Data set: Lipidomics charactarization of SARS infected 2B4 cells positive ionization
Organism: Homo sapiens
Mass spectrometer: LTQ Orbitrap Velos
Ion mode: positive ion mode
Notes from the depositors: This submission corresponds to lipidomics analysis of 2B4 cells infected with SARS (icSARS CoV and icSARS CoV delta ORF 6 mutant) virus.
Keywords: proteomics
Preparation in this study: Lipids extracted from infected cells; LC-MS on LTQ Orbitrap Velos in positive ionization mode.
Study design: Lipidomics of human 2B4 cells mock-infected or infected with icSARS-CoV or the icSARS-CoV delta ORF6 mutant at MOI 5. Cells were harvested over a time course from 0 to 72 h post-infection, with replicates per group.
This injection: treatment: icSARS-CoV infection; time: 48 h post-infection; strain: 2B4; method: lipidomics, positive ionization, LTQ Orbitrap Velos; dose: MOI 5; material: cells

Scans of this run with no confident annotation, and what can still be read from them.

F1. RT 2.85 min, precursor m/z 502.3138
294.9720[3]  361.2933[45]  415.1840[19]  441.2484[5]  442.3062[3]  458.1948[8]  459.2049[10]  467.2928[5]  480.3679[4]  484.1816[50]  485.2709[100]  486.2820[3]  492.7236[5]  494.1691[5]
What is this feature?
Tentative composition C29H44NO6+. This scan alone may not settle the call. Some main peaks are unassigned, so the spectrum may be mixed.

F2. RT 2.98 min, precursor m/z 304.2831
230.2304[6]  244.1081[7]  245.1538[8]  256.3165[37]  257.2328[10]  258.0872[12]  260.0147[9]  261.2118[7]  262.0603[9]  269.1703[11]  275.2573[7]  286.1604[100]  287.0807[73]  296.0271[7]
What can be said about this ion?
Tentative composition C17H38NO3+. Some main peaks are unassigned, so the spectrum may be mixed.

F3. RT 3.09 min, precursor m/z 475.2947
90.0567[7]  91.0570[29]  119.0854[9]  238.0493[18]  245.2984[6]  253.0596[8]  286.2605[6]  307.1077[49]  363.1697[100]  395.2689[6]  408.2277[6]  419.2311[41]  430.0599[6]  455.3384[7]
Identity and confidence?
Tentative composition C28H44O4P+. Confidence 0.75.
Ranked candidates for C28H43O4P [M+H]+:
  CC(C)(C)CC(C)(C)c1ccc(OP(=O)(O)Oc2ccc(C(C)(C)CC(C)(C)C)cc2)cc1: 0.11
  bis(2,4-ditert-butylphenyl) hydrogen phosphate, CC(C)(C)c1ccc(OP(=O)(O)Oc2ccc(C(C)(C)C)cc2C(C)(C)C)c(C(C)(C)C)c1: 0.10
  something else: 0.79
Fragment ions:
  419.2311 C24H36O4P+ (C4H8 lost)
  395.2689 C23H40O3P+ (C5H4O lost)
  363.1697 C20H28O4P+
  307.1077 C16H20O4P+
  119.0854 C9H11+

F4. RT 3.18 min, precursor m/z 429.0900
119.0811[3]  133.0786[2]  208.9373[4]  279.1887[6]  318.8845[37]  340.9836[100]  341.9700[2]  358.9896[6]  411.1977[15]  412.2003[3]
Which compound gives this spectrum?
Reads as inorganic or metal-containing ion. Confidence 0.80.

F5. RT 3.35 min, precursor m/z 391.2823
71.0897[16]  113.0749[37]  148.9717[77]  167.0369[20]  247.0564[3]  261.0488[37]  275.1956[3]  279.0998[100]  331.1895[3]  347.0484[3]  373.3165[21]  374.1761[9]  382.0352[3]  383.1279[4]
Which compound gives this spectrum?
Tentative composition C24H39O4+. This scan alone may not settle the call. Some main peaks are unassigned, so the spectrum may be mixed.

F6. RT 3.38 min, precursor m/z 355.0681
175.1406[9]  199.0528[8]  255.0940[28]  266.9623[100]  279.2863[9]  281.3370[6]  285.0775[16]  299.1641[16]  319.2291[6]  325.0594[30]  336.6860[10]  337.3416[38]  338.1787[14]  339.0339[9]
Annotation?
Reads as siloxane background ion. This scan alone may not settle the call. Confidence 0.93.

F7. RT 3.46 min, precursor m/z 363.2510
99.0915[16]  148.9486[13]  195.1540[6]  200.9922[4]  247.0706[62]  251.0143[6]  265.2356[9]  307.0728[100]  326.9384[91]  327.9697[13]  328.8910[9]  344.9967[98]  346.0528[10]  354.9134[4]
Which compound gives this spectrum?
Tentative composition C22H35O4+. This scan alone may not settle the call. Some main peaks are unassigned, so the spectrum may be mixed.

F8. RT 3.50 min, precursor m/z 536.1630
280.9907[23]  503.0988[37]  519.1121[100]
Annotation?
Reads as siloxane background ion. This scan alone may not settle the call. Confidence 0.93.

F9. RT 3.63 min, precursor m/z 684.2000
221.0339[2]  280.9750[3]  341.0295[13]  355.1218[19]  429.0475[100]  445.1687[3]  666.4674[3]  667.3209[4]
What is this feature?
Reads as siloxane background ion. This scan alone may not settle the call. Confidence 0.93.

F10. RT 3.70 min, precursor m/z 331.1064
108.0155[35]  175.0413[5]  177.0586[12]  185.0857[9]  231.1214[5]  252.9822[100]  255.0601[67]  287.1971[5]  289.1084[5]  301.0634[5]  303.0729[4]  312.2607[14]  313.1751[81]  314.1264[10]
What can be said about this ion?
Tentative composition C20H15N2O3+. This scan alone may not settle the call. Some main peaks are unassigned, so the spectrum may be mixed.

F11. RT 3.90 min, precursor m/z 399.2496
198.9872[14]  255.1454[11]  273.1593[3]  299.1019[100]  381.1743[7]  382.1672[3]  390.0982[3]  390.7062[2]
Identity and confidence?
Tentative composition C18H40O7P+. This scan alone may not settle the call. Some main peaks are unassigned, so the spectrum may be mixed.

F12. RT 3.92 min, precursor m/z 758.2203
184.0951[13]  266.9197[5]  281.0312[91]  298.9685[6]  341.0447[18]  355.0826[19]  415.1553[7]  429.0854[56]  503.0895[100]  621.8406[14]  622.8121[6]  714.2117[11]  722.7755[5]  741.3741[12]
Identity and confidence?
Reads as siloxane background ion. This scan alone may not settle the call. Confidence 0.93.

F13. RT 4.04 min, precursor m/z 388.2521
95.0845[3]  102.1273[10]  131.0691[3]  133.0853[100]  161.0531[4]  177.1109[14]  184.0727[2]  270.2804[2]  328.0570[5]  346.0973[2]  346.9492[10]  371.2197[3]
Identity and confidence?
Likely Octaethylene glycol, OCCOCCOCCOCCOCCOCCOCCOCCO (C16H34O9, [M+NH4]+). Class: Organooxygen compounds. Confidence 0.87.
Ranked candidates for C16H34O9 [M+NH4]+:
  Octaethylene glycol, OCCOCCOCCOCCOCCOCCOCCOCCO: 0.87
  something else: 0.13
Fragment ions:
  177.1109 C8H17O4+ (piece *CCOCCOCCOCCO)
  133.0853 C6H13O3+ (piece *CCOCCOCCO)

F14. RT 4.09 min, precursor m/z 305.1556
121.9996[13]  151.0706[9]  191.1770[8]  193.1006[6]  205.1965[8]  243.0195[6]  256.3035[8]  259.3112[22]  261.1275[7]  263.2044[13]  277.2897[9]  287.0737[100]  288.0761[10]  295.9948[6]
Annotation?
Tentative composition C12H26NaO7+. Another ion of the same compound would help confirm this. Some main peaks are unassigned, so the spectrum may be mixed.

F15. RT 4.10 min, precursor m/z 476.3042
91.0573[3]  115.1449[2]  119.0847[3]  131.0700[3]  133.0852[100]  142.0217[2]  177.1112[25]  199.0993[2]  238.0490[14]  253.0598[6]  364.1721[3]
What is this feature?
[M+NH4]+ of C20H42O11; best candidate, uncertain: decaethylene glycol, OCCOCCOCCOCCOCCOCCOCCOCCOCCOCCO. Class: Organooxygen compounds. Confidence 0.59.
Ranked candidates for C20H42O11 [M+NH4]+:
  decaethylene glycol, OCCOCCOCCOCCOCCOCCOCCOCCOCCOCCO: 0.59
  something else: 0.41
Fragment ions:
  177.1112 C8H17O4+
  133.0852 C6H13O3+

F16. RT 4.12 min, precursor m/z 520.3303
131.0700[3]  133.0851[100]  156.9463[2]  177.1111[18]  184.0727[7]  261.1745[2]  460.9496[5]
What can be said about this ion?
Likely undecaethylene glycol, OCCOCCOCCOCCOCCOCCOCCOCCOCCOCCOCCO (C22H46O12, [M+NH4]+). Class: Organooxygen compounds. Confidence 0.85.
Ranked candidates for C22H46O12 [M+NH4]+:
  undecaethylene glycol, OCCOCCOCCOCCOCCOCCOCCOCCOCCOCCOCCO: 0.85
  something else: 0.15
Fragment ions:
  177.1111 C8H17O4+ (piece *CCOCCOCCOCCO)
  133.0851 C6H13O3+ (piece *CCOCCOCCO)

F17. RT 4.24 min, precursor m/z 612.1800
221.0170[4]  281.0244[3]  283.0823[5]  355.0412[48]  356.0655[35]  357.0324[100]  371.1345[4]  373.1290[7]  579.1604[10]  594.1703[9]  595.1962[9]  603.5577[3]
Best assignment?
Reads as siloxane background ion. This scan alone may not settle the call. Confidence 0.93.

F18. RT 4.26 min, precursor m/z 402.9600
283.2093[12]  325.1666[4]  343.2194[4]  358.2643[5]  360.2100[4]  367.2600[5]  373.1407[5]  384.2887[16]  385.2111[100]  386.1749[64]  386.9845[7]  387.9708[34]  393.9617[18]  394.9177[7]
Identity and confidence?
Reads as inorganic or metal-containing ion. This scan alone may not settle the call. Confidence 0.78.

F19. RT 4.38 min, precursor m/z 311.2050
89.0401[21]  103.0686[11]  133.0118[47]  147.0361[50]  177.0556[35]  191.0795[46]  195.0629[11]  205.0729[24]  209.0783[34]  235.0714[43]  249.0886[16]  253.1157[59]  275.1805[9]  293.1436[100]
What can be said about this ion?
Tentative composition C14H31O7+. This scan alone may not settle the call. Some main peaks are unassigned, so the spectrum may be mixed.

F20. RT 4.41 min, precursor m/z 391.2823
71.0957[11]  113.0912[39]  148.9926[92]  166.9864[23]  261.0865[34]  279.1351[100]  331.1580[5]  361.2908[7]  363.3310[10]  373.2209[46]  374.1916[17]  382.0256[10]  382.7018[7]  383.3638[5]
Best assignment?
Tentative composition C24H39O4+. This scan alone may not settle the call. Some main peaks are unassigned, so the spectrum may be mixed.

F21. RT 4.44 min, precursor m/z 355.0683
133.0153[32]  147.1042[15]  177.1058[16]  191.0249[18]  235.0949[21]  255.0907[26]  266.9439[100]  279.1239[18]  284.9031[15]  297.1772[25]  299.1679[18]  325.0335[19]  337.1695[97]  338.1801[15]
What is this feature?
Reads as siloxane background ion. This scan alone may not settle the call. Confidence 0.93.

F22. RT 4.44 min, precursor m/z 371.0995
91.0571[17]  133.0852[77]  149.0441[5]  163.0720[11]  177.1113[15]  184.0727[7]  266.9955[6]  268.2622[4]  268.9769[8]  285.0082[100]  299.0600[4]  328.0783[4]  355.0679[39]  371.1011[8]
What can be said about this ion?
Reads as siloxane background ion. Confidence 0.95.

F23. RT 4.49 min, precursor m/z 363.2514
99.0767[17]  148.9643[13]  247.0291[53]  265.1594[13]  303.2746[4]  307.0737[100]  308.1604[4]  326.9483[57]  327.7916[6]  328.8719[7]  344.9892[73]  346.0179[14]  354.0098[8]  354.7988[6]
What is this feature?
Tentative composition C22H35O4+. This scan alone may not settle the call. Some main peaks are unassigned, so the spectrum may be mixed.

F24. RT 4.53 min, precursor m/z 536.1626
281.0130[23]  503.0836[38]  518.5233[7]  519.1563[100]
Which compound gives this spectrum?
Reads as siloxane background ion. This scan alone may not settle the call. Confidence 0.93.

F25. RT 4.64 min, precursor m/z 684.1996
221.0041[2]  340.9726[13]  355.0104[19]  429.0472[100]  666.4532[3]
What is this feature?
Reads as siloxane background ion. This scan alone may not settle the call. Confidence 0.93.

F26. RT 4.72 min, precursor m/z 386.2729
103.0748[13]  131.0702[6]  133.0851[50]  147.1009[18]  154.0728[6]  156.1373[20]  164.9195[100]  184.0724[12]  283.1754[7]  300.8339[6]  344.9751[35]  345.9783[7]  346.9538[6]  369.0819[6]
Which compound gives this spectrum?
Tentative composition C17H40NO8+.

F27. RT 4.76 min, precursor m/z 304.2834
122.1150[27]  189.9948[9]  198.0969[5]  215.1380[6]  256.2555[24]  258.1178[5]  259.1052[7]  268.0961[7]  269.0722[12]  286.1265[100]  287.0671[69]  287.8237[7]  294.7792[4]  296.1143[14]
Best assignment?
Composition C17H38NO3+; not identified further. This scan alone may not settle the call. Some main peaks are unassigned, so the spectrum may be mixed.

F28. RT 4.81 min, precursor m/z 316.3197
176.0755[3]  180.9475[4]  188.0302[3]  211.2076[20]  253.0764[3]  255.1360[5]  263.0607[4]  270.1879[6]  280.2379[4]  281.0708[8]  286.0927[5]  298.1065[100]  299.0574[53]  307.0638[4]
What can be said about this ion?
Tentative composition C19H42NO2+. Some main peaks are unassigned, so the spectrum may be mixed.

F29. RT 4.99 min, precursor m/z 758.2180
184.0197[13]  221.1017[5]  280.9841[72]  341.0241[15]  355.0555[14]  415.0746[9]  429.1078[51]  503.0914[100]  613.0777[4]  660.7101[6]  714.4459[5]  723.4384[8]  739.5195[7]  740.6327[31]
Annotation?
Reads as siloxane background ion. This scan alone may not settle the call. Confidence 0.93.
